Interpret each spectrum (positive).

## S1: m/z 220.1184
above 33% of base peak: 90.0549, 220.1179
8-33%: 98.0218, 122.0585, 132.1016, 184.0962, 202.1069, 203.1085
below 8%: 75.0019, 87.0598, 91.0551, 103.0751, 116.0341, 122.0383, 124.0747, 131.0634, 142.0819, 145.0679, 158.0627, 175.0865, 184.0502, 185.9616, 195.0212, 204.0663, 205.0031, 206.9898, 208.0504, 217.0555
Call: [M+H]+ of C9H17NO5; best candidate, uncertain: pantothenic acid, CC(C)(CO)C(O)C(=O)NCCC(=O)O. This scan alone may not settle the call. Retention 0.6 min.
Assigned peaks: m/z 90.0549 C3H8NO2+ (C6H10O3 lost) | m/z 103.0751 C5H11O2+ (C4H7NO3 lost) | m/z 116.0341 C4H6NO3+ (C5H12O2 lost) | m/z 124.0747 C7H10NO+ (C2H8O4 lost) | m/z 132.1016 C6H14NO2+ (C3H4O3 lost) | m/z 184.0962 C9H14NO3+ (2 H2O lost) | m/z 202.1069 C9H16NO4+ (H2O lost) | m/z 220.1179 precursor
Structure candidates for C9H17NO5 [M+H]+, most likely first: pantothenic acid, CC(C)(CO)C(O)C(=O)NCCC(=O)O 52% | none of these 48%

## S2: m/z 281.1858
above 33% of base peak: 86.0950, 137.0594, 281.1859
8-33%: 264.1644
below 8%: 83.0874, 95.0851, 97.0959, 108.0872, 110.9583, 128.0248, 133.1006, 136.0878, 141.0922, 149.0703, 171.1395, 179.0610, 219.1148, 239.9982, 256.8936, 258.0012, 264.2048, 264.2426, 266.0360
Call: Tentative composition C15H25N2O3+. Retention 1.4 min.
Assigned peaks: m/z 95.0851 C7H11+ (C8H14N2O3 lost) | m/z 133.1006 C10H13+ (C5H12N2O3 lost) | m/z 137.0594 C8H9O2+ (C7H16N2O lost) | m/z 149.0703 C8H9N2O+ (C7H16O2 lost) | m/z 281.1859 precursor

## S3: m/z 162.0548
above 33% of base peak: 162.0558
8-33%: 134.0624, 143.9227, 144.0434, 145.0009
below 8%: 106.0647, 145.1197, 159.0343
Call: Composition C9H8NO2+; not identified further. May be an in-source fragment. Retention 1.5 min.

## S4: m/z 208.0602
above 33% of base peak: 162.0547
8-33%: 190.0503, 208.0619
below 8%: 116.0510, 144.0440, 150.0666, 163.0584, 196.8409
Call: Ion C10H10NO4+, likely [M+H]+ of C10H9NO4; structure open. This scan alone may not settle the call. Retention 1.5 min.
Assigned peaks: m/z 144.0440 C9H6NO+ (CH2O2 + H2O lost) | m/z 162.0547 C9H8NO2+ (CH2O2 lost) | m/z 190.0503 C10H8NO3+ (H2O lost) | m/z 208.0619 precursor

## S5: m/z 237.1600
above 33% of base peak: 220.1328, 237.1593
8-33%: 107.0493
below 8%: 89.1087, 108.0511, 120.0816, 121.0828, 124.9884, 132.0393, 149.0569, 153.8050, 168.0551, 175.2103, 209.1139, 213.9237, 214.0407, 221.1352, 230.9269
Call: Composition C13H21N2O2+; not identified further. This scan alone may not settle the call. Retention 0.7 min.
Assigned peaks: m/z 107.0493 C7H7O+ (C6H14N2O lost) | m/z 220.1328 C13H18NO2+ (NH3 lost) | m/z 237.1593 precursor

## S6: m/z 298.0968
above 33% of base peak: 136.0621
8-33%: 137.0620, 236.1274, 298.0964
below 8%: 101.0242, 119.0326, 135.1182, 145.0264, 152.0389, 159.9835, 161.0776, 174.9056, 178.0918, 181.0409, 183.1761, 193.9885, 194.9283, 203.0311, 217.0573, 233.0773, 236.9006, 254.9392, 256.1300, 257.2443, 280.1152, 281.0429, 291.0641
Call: Ion C11H16N5O3S+, likely [M+H]+ of C11H15N5O3S; structure open. Retention 1.0 min.
Assigned peaks: m/z 136.0621 C5H6N5+ (C6H10O3S lost) | m/z 137.0620 C5H13O2S+ (C6H3N5O lost) | m/z 298.0964 precursor
Structure candidates for C11H15N5O3S [M+H]+, most likely first: 5'-methylthioadenosine, CSCC1OC(n2cnc3c(N)ncnc32)C(O)C1O 10% | none of these 90%

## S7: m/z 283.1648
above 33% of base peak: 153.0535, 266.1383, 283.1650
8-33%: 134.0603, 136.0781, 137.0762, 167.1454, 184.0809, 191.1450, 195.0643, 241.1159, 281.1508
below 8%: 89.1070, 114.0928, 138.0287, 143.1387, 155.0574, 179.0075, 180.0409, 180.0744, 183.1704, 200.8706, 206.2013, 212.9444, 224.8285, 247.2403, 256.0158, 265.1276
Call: Ion C14H23N2O4+, likely [M+H]+ of C14H22N2O4; structure open. This scan alone may not settle the call. Retention 0.7 min.
Assigned peaks: m/z 89.1070 C4H13N2+ (C10H10O4 lost) | m/z 134.0603 C8H8NO+ (C6H15NO3 lost) | m/z 153.0535 C8H9O3+ (C6H14N2O lost) | m/z 195.0643 C10H11O4+ (C4H12N2 lost) | m/z 266.1383 C14H20NO4+ (NH3 lost) | m/z 283.1650 precursor

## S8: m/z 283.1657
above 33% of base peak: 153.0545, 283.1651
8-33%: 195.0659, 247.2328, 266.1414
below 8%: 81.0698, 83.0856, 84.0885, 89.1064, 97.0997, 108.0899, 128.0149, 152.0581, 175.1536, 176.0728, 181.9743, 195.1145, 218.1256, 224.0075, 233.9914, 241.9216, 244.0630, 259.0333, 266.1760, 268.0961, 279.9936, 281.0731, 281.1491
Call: Tentative composition C14H23N2O4+. Retention 0.6 min.
Assigned peaks: m/z 81.0698 C6H9+ | m/z 83.0856 C6H11+ | m/z 89.1064 C4H13N2+ (C10H10O4 lost) | m/z 152.0581 C7H8N2O2+• | m/z 153.0545 C8H9O3+ (C6H14N2O lost) | m/z 283.1651 precursor

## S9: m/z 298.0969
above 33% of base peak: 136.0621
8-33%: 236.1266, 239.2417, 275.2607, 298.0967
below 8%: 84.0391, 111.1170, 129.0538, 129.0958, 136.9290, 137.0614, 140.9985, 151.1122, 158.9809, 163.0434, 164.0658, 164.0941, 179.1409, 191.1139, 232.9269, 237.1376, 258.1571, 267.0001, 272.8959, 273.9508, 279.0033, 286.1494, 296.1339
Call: Tentatively 5'-methylthioadenosine, CSCC1OC(n2cnc3c(N)ncnc32)C(O)C1O or a related isomer (C11H15N5O3S, [M+H]+). Retention 1.0 min.
Assigned peaks: m/z 129.0538 C6H9O3+ (C5H7N5S lost) | m/z 136.0621 C5H6N5+ (C6H10O3S lost) | m/z 236.1266 C11H16N4O2+• | m/z 298.0967 precursor
Structure candidates for C11H15N5O3S [M+H]+, most likely first: 5'-methylthioadenosine, CSCC1OC(n2cnc3c(N)ncnc32)C(O)C1O 18% | CC1(n2cnc3c(N)ncnc32)OC(CO)C(O)C1S 3% | none of these 79%

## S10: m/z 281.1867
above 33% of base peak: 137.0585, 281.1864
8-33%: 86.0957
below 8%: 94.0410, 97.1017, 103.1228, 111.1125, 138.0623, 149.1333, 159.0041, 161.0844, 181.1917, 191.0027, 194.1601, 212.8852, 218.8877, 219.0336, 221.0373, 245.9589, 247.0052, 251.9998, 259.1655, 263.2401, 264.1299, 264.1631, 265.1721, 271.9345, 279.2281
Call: Tentative composition C15H25N2O3+. Retention 1.3 min.
Assigned peaks: m/z 86.0957 C5H12N+ (C10H13NO3 lost) | m/z 97.1017 C7H13+ (C8H12N2O3 lost) | m/z 103.1228 C5H15N2+ (C10H10O3 lost) | m/z 137.0585 C8H9O2+ (C7H16N2O lost) | m/z 281.1864 precursor
Structure candidates for C15H24N2O3 [M+H]+, most likely first: Mefexamide, CCN(CC)CCNC(=O)COc1ccc(OC)cc1 8% | COc1cc(CCC(=O)NCCCCCN)ccc1O (in silico) 5% | none of these 87%

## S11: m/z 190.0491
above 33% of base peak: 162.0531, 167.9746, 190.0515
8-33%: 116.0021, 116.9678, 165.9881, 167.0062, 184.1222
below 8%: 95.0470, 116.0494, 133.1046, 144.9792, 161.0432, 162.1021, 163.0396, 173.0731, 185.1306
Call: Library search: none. No confident formula. Losses from the precursor: CO to 162.0531, C2H2O3 to 116.0494. Fragments with one fitting formula: 116.0494 C8H6N+. Retention 1.3 min.

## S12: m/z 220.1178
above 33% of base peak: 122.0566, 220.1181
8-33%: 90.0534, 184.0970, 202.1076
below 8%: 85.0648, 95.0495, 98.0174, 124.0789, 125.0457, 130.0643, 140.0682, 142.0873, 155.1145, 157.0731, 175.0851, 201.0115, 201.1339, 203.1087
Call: [M+H]+ of C9H17NO5; best candidate, uncertain: pantothenic acid, CC(C)(CO)C(O)C(=O)NCCC(=O)O. This scan alone may not settle the call. Retention 0.6 min.
Assigned peaks: m/z 85.0648 C5H9O+ (C4H9NO4 lost) | m/z 95.0495 C6H7O+ (C3H11NO4 lost) | m/z 184.0970 C9H14NO3+ (2 H2O lost) | m/z 202.1076 C9H16NO4+ (H2O lost) | m/z 220.1181 precursor
Structure candidates for C9H17NO5 [M+H]+, most likely first: pantothenic acid, CC(C)(CO)C(O)C(=O)NCCC(=O)O 54% | none of these 46%

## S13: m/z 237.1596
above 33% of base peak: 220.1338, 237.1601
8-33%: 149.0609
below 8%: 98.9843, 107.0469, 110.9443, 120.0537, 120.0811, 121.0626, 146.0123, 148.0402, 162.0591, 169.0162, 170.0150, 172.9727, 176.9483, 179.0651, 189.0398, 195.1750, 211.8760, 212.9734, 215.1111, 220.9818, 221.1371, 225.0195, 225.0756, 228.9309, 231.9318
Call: Composition C13H21N2O2+; not identified further. This scan alone may not settle the call. Retention 0.6 min.

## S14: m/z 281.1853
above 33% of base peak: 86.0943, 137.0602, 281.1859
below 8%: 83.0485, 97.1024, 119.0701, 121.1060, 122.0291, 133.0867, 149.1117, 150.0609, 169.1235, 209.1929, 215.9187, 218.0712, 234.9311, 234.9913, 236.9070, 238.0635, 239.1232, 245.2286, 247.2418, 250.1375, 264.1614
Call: Composition C15H25N2O3+; not identified further. This scan alone may not settle the call. Retention 1.3 min.

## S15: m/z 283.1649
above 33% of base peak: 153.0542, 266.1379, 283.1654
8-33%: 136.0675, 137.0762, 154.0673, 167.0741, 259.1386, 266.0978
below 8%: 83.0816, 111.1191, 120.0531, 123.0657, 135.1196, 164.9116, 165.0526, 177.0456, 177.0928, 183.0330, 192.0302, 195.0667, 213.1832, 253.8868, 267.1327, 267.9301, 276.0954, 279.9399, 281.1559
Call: Tentative composition C14H23N2O4+. Retention 0.6 min.
Assigned peaks: m/z 123.0657 C4H11O4+ (C10H12N2 lost) | m/z 153.0542 C8H9O3+ (C6H14N2O lost) | m/z 266.1379 C14H20NO4+ (NH3 lost) | m/z 267.1327 C13H19N2O4+ (CH4 lost) | m/z 283.1654 precursor

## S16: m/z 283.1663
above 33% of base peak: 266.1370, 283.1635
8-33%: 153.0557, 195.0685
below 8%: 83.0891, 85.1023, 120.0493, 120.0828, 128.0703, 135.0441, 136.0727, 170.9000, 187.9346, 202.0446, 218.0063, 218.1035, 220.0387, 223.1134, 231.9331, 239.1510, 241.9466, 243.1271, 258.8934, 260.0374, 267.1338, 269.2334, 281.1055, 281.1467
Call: Tentative composition C14H23N2O4+. This scan alone may not settle the call. Retention 0.6 min.

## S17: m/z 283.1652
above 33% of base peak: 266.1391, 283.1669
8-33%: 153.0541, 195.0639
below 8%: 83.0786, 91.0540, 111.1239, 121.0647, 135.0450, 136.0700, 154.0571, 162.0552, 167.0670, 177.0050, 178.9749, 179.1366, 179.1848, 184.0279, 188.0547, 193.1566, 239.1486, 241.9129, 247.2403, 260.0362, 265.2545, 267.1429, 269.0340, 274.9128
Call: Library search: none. No confident formula. Fragments with one fitting formula: 153.0541 C8H9O3+, 121.0647 C8H9O+, 91.0540 C7H7+. Retention 0.7 min.

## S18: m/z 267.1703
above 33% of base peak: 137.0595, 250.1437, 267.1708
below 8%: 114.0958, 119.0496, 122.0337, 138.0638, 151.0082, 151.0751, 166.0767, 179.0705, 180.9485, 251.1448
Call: [M+H]+ of C14H22N2O3, probably COc1cc(CCC(=O)NCCCCN)ccc1O. Likely class: Phenols. Retention 0.9 min.
Assigned peaks: m/z 137.0595 C8H9O2+ (*Cc1ccc(O)c(OC)c1) | m/z 179.0705 C10H11O3+ (*C(=O)CCc1ccc(O)c(OC)c1) | m/z 250.1437 C14H20NO3+ (NH3 lost) | m/z 267.1708 precursor
Structure candidates for C14H22N2O3 [M+H]+, most likely first: COc1cc(CCC(=O)NCCCCN)ccc1O 70% | none of these 30%

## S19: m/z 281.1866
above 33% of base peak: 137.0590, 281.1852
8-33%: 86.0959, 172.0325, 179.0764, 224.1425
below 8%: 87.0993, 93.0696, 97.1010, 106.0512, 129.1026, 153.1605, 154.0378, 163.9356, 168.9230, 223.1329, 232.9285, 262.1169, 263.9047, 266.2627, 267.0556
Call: Ion C15H25N2O3+, likely [M+H]+ of C15H24N2O3; structure open. This scan alone may not settle the call. Retention 1.3 min.
Assigned peaks: m/z 86.0959 C5H12N+ (C10H13NO3 lost) | m/z 93.0696 C7H9+ (C8H16N2O3 lost) | m/z 97.1010 C7H13+ (C8H12N2O3 lost) | m/z 129.1026 C6H13N2O+ (C9H12O2 lost) | m/z 137.0590 C8H9O2+ (C7H16N2O lost) | m/z 154.0378 C6H6N2O3+• | m/z 223.1329 C13H19O3+ (C2H6N2 lost) | m/z 281.1852 precursor

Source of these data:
Source: Homo sapiens
Instrument: impact
Study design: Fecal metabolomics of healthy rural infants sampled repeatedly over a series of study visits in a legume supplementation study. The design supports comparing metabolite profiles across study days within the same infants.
Clinical group: healthy
Extract: ethanol-water (9:1)
Time: day 12
Material: feces
Method: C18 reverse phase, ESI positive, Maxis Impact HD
Title: Malawi Legume Study
MassIVE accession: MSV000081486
